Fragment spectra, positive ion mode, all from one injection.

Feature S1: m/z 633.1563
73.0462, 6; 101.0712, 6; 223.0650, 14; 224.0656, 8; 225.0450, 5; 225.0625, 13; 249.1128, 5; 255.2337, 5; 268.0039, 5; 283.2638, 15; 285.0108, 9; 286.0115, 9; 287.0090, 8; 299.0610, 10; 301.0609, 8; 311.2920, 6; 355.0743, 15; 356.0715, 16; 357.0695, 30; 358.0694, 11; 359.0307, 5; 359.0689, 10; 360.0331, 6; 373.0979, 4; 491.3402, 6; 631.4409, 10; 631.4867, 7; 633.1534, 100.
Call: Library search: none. No formula scored well. Fragments with one fitting formula: 101.0712 C4H9N2O+. RT 3123 s.

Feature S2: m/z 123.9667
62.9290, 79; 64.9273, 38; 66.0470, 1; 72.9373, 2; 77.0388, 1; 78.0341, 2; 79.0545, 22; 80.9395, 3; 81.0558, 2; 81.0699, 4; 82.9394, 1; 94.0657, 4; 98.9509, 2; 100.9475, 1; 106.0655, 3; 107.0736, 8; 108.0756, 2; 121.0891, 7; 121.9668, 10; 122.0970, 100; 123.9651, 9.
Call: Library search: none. No formula scored well. RT 3120 s.

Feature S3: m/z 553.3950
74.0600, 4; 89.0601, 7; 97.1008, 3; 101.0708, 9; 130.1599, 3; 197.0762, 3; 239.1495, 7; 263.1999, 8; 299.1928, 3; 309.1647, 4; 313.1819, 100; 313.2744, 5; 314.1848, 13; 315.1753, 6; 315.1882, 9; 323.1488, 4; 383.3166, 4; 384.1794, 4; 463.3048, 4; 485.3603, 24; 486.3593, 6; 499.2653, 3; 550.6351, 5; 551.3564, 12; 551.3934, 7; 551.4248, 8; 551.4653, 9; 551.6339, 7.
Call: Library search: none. No formula scored well. Fragments with one fitting formula: 101.0708 C4H9N2O+, 89.0601 C4H9O2+. RT 3134 s.

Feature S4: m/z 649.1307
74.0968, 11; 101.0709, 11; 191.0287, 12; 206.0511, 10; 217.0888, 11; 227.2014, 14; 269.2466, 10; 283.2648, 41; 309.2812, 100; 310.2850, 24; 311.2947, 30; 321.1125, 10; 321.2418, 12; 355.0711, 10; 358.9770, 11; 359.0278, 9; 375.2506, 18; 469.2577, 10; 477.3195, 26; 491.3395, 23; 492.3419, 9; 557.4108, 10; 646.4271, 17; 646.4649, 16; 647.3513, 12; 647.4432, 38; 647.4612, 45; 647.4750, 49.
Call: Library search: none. No formula scored well. Fragments with one fitting formula: 101.0709 C4H9N2O+, 74.0968 C4H12N+. RT 3126 s.

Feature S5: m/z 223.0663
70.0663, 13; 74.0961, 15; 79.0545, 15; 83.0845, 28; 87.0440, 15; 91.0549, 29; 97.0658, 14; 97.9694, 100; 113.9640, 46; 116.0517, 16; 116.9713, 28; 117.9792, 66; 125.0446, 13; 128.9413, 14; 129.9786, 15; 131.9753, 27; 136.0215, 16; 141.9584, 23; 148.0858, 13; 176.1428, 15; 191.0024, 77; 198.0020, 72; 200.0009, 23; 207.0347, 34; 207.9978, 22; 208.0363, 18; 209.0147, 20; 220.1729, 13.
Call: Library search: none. No formula scored well. Fragments with one fitting formula: 97.0658 C6H9O+, 70.0663 C4H8N+. RT 3130 s.

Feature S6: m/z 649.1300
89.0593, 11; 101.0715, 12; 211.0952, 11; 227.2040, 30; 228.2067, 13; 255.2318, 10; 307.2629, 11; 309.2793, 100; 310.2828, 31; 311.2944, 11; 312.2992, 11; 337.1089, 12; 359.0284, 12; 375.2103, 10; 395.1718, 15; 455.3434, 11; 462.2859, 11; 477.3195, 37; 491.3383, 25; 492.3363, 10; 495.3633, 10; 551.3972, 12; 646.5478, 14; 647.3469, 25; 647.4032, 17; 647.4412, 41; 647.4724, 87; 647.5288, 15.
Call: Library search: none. No formula scored well. Fragments with one fitting formula: 101.0715 C4H9N2O+, 89.0593 C4H9O2+. RT 3129 s.

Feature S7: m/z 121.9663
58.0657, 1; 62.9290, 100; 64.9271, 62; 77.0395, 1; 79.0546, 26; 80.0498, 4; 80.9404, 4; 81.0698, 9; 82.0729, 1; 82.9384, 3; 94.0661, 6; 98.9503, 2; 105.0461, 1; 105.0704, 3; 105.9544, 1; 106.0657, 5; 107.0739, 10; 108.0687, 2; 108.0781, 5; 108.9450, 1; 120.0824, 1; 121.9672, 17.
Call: Likely inorganic or metal-containing ion. (p = 0.80). RT 3138 s.

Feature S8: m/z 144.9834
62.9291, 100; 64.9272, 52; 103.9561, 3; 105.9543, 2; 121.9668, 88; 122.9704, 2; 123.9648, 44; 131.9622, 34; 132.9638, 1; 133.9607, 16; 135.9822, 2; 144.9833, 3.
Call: Likely inorganic or metal-containing ion. (p = 0.80). RT 3120 s.

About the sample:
MS platform: maXis
Run type: blank
Title: Dataset Creation from GNPS Molcular Networking - Pseudomonas, streptomycetes, and Nocardia spp.
Tags: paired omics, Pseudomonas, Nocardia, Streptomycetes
